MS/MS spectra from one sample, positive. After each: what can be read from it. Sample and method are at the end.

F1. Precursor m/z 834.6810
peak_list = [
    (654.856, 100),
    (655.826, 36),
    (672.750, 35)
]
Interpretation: Ion formula C48H93NNaO8+; adduct and structure open. Another ion of the same compound would help confirm this. Elutes at 1474 s.

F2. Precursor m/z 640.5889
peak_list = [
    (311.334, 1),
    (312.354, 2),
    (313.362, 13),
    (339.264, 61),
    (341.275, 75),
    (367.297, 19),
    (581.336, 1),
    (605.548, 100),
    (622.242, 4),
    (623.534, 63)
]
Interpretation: Tentative composition C39H78NO5+. Elutes at 1465 s.

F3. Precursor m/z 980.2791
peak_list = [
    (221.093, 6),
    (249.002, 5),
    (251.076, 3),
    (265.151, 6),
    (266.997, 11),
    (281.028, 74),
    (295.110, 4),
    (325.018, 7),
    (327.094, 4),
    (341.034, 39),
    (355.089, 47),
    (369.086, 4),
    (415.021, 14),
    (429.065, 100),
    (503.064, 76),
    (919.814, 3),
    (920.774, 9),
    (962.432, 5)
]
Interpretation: Likely siloxane background ion. This scan alone may not settle the call. (p = 0.93). Elutes at 1491 s.

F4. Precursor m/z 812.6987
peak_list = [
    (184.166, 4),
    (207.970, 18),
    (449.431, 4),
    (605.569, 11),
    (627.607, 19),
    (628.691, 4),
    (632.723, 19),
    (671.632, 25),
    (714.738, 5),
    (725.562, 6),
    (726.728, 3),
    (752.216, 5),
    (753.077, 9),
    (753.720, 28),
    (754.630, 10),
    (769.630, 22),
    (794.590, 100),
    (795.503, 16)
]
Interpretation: Tentative composition C48H94NO8+. Much of the strong signal is not assigned to this ion. Elutes at 1484 s.

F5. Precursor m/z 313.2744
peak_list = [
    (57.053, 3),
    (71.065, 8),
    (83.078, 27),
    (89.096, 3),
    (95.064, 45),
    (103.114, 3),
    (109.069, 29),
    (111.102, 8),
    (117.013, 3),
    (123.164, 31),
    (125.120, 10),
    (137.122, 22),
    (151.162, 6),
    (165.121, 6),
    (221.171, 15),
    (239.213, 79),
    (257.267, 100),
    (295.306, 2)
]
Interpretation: Tentative composition C19H37O3+. This scan alone may not settle the call. Much of the strong signal is not assigned to this ion. Elutes at 1462 s.

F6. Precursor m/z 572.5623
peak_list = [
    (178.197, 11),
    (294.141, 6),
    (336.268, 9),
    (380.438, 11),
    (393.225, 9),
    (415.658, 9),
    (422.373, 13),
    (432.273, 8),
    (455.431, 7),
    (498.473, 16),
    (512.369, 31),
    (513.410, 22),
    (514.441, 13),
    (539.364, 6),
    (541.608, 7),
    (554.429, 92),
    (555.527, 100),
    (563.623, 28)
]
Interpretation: Tentative composition C35H74NO4+. This scan alone may not settle the call. Elutes at 1473 s.

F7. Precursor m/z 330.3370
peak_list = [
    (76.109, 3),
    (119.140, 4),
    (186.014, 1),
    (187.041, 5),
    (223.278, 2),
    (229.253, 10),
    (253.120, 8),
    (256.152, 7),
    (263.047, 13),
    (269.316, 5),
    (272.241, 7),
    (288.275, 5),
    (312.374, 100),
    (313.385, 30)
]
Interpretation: Ion formula C20H44NO2+; adduct and structure open. Much of the strong signal is not assigned to this ion. Elutes at 1489 s.

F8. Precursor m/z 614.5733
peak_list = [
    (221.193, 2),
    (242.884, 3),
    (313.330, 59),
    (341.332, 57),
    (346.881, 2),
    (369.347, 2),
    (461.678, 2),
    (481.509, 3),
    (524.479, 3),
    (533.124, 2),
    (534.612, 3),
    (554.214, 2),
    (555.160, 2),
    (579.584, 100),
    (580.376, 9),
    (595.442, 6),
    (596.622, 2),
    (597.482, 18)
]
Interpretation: Tentative composition C37H76NO5+. This scan alone may not settle the call. Much of the strong signal is not assigned to this ion. Elutes at 1461 s.

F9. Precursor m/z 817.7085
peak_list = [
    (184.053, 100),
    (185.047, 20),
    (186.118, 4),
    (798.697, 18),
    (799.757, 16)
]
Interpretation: Tentative composition C47H96N2O6P+. What was isolated is the M+2 isotope of that ion. (p = 0.52). Elutes at 1465 s.

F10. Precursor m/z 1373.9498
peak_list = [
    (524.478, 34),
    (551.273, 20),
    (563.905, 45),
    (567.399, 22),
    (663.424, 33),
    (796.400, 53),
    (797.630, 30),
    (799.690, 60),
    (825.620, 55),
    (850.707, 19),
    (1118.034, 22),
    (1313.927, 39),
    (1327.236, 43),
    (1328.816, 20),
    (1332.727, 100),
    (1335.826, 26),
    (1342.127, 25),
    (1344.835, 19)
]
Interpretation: Tentative composition C75H139O17P2+. Another ion of the same compound would help confirm this. Elutes at 1484 s.

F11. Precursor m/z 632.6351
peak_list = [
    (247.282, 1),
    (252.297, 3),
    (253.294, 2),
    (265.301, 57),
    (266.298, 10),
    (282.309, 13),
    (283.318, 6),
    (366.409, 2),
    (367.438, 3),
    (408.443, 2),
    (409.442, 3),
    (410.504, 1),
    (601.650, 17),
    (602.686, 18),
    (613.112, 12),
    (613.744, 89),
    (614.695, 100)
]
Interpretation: Tentative composition C42H82NO2+. This scan alone may not settle the call. Much of the strong signal is not assigned to this ion. Elutes at 1477 s.

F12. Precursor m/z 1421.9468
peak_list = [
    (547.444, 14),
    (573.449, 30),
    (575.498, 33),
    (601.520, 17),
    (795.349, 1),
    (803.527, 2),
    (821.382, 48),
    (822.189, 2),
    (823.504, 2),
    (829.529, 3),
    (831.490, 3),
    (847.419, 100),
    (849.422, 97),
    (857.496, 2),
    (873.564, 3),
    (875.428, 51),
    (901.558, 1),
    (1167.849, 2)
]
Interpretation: Tentative composition C77H140NaO17P2+. Another ion of the same compound would help confirm this. Much of the strong signal is not assigned to this ion. Elutes at 1488 s.

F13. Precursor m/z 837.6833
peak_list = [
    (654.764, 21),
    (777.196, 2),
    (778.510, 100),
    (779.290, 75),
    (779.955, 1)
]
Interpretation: Tentative composition C47H95N2NaO6P+. This scan alone may not settle the call. Much of the strong signal is not assigned to this ion. Elutes at 1464 s.

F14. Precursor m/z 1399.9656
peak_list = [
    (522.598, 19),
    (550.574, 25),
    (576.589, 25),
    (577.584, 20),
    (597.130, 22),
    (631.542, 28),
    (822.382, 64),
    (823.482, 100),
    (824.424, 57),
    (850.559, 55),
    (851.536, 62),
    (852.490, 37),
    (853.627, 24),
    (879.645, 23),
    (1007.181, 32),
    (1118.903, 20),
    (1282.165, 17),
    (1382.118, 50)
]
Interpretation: Tentative composition C77H141O17P2+. Another ion of the same compound would help confirm this. Elutes at 1488 s.

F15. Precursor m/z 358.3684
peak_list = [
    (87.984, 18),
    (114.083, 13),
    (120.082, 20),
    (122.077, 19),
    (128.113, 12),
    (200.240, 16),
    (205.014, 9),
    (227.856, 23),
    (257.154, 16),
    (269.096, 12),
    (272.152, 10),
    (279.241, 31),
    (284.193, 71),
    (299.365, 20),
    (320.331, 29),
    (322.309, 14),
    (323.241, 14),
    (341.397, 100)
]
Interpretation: Ion formula C22H48NO2+; adduct and structure open. Elutes at 1470 s.

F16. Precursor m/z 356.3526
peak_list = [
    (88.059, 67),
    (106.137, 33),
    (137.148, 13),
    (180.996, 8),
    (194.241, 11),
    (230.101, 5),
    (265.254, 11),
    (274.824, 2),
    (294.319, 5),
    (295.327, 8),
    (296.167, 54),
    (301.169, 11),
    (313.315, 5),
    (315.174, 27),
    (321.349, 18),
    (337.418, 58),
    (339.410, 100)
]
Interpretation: Tentative composition C22H46NO2+. Much of the strong signal is not assigned to this ion. Elutes at 1492 s.

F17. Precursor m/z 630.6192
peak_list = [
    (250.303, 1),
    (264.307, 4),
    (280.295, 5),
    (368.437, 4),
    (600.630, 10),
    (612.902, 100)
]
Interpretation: Likely inorganic or metal-containing ion. This scan alone may not settle the call. (p = 0.78). Elutes at 1485 s.

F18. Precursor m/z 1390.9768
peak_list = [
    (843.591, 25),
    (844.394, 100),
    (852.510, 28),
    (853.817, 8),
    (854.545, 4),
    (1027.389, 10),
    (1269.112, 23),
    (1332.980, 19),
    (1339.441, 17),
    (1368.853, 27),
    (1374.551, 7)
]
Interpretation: Tentative composition C75H142NO17P2+. This scan alone may not settle the call. Elutes at 1481 s.

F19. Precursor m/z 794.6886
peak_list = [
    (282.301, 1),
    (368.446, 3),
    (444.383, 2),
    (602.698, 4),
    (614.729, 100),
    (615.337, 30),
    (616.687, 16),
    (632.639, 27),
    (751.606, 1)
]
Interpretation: Ion formula C48H92NO7+; adduct and structure open. This scan alone may not settle the call. Much of the strong signal is not assigned to this ion. Elutes at 1475 s.

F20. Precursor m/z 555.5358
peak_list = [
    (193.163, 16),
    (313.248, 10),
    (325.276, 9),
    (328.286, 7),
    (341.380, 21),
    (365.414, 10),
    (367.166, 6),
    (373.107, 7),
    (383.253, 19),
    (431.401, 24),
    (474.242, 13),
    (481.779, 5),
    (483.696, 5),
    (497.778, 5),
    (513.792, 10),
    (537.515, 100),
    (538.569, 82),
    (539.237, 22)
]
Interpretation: Tentative composition C35H71O4+. Another ion of the same compound would help confirm this. Much of the strong signal is not assigned to this ion. Elutes at 1464 s.

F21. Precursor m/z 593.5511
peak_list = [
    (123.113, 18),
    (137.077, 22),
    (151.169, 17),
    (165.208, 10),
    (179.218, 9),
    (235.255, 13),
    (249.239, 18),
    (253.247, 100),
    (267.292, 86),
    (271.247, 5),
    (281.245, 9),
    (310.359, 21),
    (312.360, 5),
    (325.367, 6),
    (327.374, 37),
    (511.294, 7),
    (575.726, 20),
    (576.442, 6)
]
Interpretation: Tentative composition C38H73O4+. Much of the strong signal is not assigned to this ion. Elutes at 1490 s.

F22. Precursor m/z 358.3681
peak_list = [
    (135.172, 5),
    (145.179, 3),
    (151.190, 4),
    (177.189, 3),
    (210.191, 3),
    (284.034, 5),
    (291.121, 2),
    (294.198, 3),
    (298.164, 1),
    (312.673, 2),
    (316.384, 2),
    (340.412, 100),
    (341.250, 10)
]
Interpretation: Ion formula C22H48NO2+; adduct and structure open. This scan alone may not settle the call. Much of the strong signal is not assigned to this ion. Elutes at 1493 s.

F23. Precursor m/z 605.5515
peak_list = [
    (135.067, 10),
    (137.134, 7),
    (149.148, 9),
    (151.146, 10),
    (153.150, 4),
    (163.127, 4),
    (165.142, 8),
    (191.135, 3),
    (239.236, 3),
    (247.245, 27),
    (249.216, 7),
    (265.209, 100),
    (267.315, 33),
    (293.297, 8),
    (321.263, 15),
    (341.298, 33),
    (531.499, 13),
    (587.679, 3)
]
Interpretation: Tentative composition C39H73O4+. Much of the strong signal is not assigned to this ion. Elutes at 1467 s.

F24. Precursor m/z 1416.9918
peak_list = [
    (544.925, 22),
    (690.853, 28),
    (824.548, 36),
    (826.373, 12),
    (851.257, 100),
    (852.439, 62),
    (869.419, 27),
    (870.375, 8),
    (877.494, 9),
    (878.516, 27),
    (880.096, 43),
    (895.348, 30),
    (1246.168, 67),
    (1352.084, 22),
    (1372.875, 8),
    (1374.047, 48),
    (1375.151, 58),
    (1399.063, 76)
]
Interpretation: Tentative composition C77H144NO17P2+. This scan alone may not settle the call. Much of the strong signal is not assigned to this ion. Elutes at 1486 s.

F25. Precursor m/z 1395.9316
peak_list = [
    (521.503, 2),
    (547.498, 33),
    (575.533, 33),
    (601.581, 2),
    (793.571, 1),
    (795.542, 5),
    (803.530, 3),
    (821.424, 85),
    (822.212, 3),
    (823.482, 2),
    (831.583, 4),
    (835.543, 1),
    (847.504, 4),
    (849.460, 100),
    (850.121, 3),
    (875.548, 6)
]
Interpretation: Tentative composition C75H138NaO17P2+. This scan alone may not settle the call. Much of the strong signal is not assigned to this ion. Elutes at 1482 s.

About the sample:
Organism or sample type: Homo sapiens
Mass spectrometer: LTQ Orbitrap Velos
Time: 48 h
Material: cells
Treatment: viral protein orf7b plasmid
Strain: HEK293T
Study: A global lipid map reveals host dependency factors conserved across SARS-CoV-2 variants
